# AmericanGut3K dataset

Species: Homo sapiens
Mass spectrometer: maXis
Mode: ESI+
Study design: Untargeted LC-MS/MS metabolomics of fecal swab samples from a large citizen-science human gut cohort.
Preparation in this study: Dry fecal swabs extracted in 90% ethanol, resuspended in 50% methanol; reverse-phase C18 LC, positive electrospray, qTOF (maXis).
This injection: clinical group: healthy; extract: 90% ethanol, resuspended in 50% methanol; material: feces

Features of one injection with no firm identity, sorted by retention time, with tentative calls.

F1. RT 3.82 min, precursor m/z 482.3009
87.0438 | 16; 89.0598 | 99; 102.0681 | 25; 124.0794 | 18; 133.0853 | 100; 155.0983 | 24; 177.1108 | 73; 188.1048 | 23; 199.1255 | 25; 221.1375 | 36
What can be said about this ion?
Low-mass fragments fit 89.0598 C4H9O2+, 87.0438 C4H7O2+. Possible markers: 89.0598 (polyethylene glycol unit). No confident formula. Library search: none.

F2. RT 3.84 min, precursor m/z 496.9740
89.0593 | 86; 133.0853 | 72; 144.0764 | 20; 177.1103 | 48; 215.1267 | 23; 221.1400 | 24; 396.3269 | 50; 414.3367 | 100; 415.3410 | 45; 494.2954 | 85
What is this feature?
Low-mass fragments fit 89.0593 C4H9O2+. Possible markers: 89.0593 (polyethylene glycol unit). No confident formula. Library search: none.

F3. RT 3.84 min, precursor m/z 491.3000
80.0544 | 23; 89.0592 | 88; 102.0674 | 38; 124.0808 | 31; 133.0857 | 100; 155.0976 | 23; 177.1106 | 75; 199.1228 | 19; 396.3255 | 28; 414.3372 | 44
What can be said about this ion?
Best ion formula, uncertain: C28H43O7+. A better scan would help confirm this.
